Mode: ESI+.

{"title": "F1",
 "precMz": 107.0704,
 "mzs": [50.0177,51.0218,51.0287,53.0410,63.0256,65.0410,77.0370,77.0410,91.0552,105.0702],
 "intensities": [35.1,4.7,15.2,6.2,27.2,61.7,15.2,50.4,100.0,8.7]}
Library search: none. Formula: undetermined. tR 31.5 min.

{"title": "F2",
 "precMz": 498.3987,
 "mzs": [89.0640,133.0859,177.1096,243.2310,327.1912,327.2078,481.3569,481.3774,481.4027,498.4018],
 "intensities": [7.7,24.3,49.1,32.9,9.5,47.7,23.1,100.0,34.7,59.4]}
Ion formula probably C25H56NO8+. The call may need more than this one scan. tR 31.5 min.
Possible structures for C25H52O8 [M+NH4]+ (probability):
  0.32 CCCCCCCCCCCOCCOCCOCCOCCOCCOCCOCCO
  0.68 not listed
Fragment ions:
  498.4018 = C25H56NO8+ (precursor)
  481.3774 = C25H53O8+
  243.2310 = C15H31O2+
  133.0859 = C6H13O3+

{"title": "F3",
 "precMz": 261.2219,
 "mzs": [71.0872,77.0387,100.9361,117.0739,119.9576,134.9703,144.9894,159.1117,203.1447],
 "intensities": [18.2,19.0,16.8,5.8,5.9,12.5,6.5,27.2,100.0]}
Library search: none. Tentative formulas, best first: C18H29O+ (score 0.50, explains 37%). Fragments with one fitting formula: 77.0387 C6H5+. tR 31.6 min.

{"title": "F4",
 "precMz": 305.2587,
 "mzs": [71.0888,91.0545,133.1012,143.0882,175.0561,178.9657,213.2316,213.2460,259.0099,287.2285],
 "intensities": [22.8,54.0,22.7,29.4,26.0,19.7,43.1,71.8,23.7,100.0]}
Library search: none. Formula: undetermined. Fragments with one fitting formula: 133.1012 C10H13+, 91.0545 C7H7+. Commonly read as 91.0545 (benzyl or tropylium), though other structures fit. tR 31.6 min.

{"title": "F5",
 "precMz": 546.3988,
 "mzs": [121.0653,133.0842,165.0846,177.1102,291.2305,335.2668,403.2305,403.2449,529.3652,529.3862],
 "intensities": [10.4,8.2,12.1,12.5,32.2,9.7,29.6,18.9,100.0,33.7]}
Composition C29H56NO8+; not identified further. This scan alone may not settle the call. tR 31.8 min.

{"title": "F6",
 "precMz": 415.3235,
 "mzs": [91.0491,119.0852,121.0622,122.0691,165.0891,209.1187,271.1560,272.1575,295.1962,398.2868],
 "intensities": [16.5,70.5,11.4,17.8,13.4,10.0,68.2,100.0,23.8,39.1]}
Ion formula probably C23H44NO5+. What was isolated is the M+1 isotope of that ion. tR 31.9 min.

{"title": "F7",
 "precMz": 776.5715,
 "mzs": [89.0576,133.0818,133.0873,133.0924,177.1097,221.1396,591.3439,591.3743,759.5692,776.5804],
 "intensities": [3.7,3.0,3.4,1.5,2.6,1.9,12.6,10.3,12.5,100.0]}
Ion formula probably C38H82NO14+. This scan alone may not settle the call. tR 32.0 min.

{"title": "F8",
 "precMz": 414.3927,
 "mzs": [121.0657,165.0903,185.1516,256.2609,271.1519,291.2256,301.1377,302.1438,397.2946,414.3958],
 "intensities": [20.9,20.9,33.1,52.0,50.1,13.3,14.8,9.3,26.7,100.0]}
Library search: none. Formula: undetermined. Fragments with one fitting formula: 121.0657 C8H9O+. tR 32.0 min.

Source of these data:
Source given for the study: vinegar
MS platform: Agilent 5977B,  TripleTOF5600
Material: commercial vinegar
Study: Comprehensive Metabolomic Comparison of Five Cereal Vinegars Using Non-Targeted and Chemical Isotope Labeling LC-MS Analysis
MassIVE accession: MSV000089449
